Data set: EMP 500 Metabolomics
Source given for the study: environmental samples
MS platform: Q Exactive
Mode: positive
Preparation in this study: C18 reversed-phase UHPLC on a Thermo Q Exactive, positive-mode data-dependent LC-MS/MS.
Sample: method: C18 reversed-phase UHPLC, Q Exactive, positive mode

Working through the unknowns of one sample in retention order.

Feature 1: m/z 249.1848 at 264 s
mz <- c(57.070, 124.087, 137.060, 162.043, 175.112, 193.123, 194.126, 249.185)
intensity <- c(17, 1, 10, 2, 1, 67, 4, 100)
assignment <- c("C4H9+", NA, "C8H9O2+", NA, NA, "C12H17O2+ (C4H8 lost)", NA, "C16H25O2+ precursor")
What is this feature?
Likely 3',5'-Bis(tert-butyl)-4'-hydroxyacetophenone, CC(=O)c1cc(C(C)(C)C)c(O)c(C(C)(C)C)c1 (C16H24O2, [M+H]+).
Structure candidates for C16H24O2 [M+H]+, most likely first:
3',5'-Bis(tert-butyl)-4'-hydroxyacetophenone, CC(=O)c1cc(C(C)(C)C)c(O)c(C(C)(C)C)c1 0.76
1-(3,5-ditert-butyl-2-hydroxyphenyl)ethanone, CC(=O)c1cc(C(C)(C)C)cc(C(C)(C)C)c1O 0.03
7-tert-butyl-2,2,8-trimethyl-3,4-dihydrochromen-6-ol, Cc1c2c(cc(O)c1C(C)(C)C)CCC(C)(C)O2 0.03
something else 0.18

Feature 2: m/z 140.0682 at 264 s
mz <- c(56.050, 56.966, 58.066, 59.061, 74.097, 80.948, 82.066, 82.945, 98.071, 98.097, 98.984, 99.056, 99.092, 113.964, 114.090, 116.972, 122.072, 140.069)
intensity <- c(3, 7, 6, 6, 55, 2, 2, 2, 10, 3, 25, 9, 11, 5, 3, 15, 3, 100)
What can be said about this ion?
Small ions: 99.056 C4H7N2O+, 98.071 C4H8N3+, 56.050 C3H6N+.

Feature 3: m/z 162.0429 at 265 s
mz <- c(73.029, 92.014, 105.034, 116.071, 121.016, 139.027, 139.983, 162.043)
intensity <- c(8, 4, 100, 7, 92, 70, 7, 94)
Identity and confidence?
Unassigned.

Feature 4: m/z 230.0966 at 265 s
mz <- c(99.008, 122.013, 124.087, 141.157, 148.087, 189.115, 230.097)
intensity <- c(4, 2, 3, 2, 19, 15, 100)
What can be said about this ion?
Small ions: 124.087 C6H10N3+.

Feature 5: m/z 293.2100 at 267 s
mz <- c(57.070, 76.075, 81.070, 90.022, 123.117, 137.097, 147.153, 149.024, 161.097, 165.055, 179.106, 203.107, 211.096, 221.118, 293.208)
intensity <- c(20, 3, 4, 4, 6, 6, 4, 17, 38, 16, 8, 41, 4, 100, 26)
assignment <- c("C4H9+", NA, "C6H9+", NA, "C9H15+", "C9H13O+", NA, NA, "C11H13O+", "C9H9O3+", "C11H15O2+", NA, NA, "C13H17O3+ (C5H12 lost)", "C18H29O3+ precursor")
Which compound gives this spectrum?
Tentative composition C18H29O3+. A better scan would help confirm this.

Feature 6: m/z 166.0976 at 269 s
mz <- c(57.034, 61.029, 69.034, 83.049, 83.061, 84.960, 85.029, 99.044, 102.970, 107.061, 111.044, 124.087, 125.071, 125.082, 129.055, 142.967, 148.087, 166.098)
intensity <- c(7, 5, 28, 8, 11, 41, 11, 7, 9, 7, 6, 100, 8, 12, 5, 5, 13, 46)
assignment <- c("C3H5O+", NA, "C4H5O+ (C4H7N3 lost)", "C5H7O+ (C3H5N3 lost)", "C4H7N2+ (C4H5NO lost)", NA, NA, NA, NA, "C6H7N2+ (C2H5NO lost)", NA, "C6H10N3+ (C2H2O lost)", "C6H9N2O+ (C2H3N lost)", NA, NA, NA, "C8H10N3+ (H2O lost)", "C8H12N3O+ precursor")
Best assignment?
Ion C8H12N3O+, likely [M+H]+ of C8H11N3O; structure open.

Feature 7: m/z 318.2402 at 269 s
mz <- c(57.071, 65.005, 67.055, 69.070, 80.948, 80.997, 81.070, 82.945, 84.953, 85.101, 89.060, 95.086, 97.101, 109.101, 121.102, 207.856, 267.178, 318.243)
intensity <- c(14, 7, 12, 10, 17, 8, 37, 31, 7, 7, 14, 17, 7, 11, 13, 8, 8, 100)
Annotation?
Small ions: 121.102 C9H13+, 109.101 C8H13+, 97.101 C7H13+, 95.086 C7H11+, 89.060 C4H9O2+, 85.101 C6H13+, 81.070 C6H9+, 69.070 C5H9+, 67.055 C5H7+, 57.071 C4H9+.

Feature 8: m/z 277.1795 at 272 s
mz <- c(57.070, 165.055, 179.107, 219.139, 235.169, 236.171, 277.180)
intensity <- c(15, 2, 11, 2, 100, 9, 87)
assignment <- c("C4H9+", NA, "C11H15O2+ (C6H10O lost)", NA, "C15H23O2+ (C2H2O lost)", NA, "C17H25O3+ precursor")
Which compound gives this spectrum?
Tentatively (2,6-ditert-butyl-4-formylphenyl) acetate, CC(=O)Oc1c(C(C)(C)C)cc(C=O)cc1C(C)(C)C or a related isomer (C17H24O3, [M+H]+).
Structure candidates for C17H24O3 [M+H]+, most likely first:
(2,6-ditert-butyl-4-formylphenyl) acetate, CC(=O)Oc1c(C(C)(C)C)cc(C=O)cc1C(C)(C)C 0.27
(2,4-ditert-butyl-6-formylphenyl) acetate, CC(=O)Oc1c(C=O)cc(C(C)(C)C)cc1C(C)(C)C 0.05
(3,6-ditert-butyl-2-formylphenyl) acetate, CC(=O)Oc1c(C(C)(C)C)ccc(C(C)(C)C)c1C=O 0.03
CC(=O)OC=C1C=C(C(C)(C)C)C(=O)C(C(C)(C)C)=C1 0.03
something else 0.62

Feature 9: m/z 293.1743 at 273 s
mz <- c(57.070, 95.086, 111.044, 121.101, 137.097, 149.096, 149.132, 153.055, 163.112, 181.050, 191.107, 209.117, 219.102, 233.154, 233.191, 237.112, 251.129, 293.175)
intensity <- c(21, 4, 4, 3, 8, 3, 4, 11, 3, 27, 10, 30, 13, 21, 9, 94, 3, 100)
assignment <- c("C4H9+", "C7H11+", "C6H7O2+", NA, "C9H13O+", NA, NA, "C8H9O3+", NA, "C9H9O4+", "C12H15O2+", "C12H17O3+ (C5H8O lost)", "C13H15O3+ (C4H10O lost)", "C15H21O2+ (C2H4O2 lost)", NA, "C13H17O4+ (C4H8 lost)", NA, "C17H25O4+ precursor")
What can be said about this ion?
Ion C17H25O4+, likely [M+H]+ of C17H24O4; structure open.

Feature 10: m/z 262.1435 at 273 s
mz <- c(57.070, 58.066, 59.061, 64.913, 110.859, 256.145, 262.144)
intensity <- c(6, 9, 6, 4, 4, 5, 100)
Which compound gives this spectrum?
Tentative composition C15H20NO3+. A better scan would help confirm this.

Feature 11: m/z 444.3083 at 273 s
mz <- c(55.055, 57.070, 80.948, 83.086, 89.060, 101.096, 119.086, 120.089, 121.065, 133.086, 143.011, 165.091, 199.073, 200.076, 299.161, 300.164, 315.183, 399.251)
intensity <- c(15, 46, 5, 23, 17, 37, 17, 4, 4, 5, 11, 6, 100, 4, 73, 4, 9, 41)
assignment <- c("C4H7+", "C4H9+", NA, "C6H11+", "C4H9O2+", "C6H13O+", "C9H11+", NA, "C8H9O+", "C6H13O3+", "C2H8O5P+", "C10H13O2+", "C6H16O5P+", NA, "C12H28O6P+", NA, NA, "C18H40O7P+ (C2H7N lost)")
What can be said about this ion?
Ion C20H47NO7P+, likely [M+NH4]+ of C20H43O7P; structure open.

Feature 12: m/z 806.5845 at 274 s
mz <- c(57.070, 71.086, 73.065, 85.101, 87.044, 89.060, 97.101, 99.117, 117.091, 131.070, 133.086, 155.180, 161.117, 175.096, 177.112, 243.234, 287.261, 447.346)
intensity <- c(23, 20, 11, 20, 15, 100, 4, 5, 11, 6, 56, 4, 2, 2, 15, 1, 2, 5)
assignment <- c("C4H9+", "C5H11+", "C4H9O+", "C6H13+", "C4H7O2+", "C4H9O2+", "C7H13+", "C7H15+", "C6H13O2+", "C6H11O3+", "C6H13O3+", NA, NA, NA, "C8H17O4+", NA, NA, NA)
What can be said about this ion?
Tentatively CCCCCCCCCCCOCCOCCOCCOCCOCCOCCOCCOCCOCCOCCOCCOCCOCCOCCO or a related isomer (C39H80O15, [M+NH4]+). Class: Organooxygen compounds.
Structure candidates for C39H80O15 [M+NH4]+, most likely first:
CCCCCCCCCCCOCCOCCOCCOCCOCCOCCOCCOCCOCCOCCOCCOCCOCCOCCO 0.38
something else 0.62

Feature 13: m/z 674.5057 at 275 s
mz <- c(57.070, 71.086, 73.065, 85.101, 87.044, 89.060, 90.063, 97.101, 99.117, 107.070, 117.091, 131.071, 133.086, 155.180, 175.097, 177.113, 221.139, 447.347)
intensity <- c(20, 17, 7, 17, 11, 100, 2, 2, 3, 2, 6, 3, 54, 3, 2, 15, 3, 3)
assignment <- c("C4H9+", "C5H11+", "C4H9O+", "C6H13+", "C4H7O2+", "C4H9O2+", NA, NA, NA, NA, "C6H13O2+", NA, "C6H13O3+", NA, NA, "C8H17O4+", NA, NA)
Identity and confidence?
Tentatively CCCCCCCCCCCOCCOCCOCCOCCOCCOCCOCCOCCOCCOCCOCCO or a related isomer (C33H68O12, [M+NH4]+). Class: Organooxygen compounds.
Structure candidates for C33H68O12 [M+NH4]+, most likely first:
CCCCCCCCCCCOCCOCCOCCOCCOCCOCCOCCOCCOCCOCCOCCO 0.66
something else 0.34

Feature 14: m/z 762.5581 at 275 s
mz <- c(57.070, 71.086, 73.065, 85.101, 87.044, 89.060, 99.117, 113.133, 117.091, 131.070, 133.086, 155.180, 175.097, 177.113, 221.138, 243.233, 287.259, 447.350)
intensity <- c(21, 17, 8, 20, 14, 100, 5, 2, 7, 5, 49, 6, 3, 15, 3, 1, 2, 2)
assignment <- c("C4H9+", "C5H11+", "C4H9O+", "C6H13+", "C4H7O2+", "C4H9O2+", "C7H15+", NA, "C6H13O2+", "C6H11O3+", "C6H13O3+", "C11H23+", NA, "C8H17O4+", NA, NA, NA, NA)
Identity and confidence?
Ion C37H80NO14+, likely [M+NH4]+ of C37H76O14; structure open. Class: Organooxygen compounds.
Structure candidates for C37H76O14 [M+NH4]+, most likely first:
CCCCCCCCCCCOCCOCCOCCOCCOCCOCCOCCOCCOCCOCCOCCOCCOCCO 0.46
something else 0.54

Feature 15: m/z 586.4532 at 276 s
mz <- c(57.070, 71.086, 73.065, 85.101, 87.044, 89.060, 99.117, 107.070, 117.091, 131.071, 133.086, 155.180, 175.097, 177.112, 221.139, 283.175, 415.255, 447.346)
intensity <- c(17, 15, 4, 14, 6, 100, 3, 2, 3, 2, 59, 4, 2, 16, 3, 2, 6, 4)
assignment <- c("C4H9+", "C5H11+", NA, "C6H13+", "C4H7O2+", "C4H9O2+", NA, NA, NA, NA, "C6H13O3+", NA, NA, "C8H17O4+", NA, NA, "C18H39O10+", NA)
Which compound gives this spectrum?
Tentatively CCCCCCCCCCCOCCOCCOCCOCCOCCOCCOCCOCCOCCO or a related isomer (C29H60O10, [M+NH4]+). Class: Organooxygen compounds.
Structure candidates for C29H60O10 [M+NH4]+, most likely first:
CCCCCCCCCCCOCCOCCOCCOCCOCCOCCOCCOCCOCCO 0.62
something else 0.38
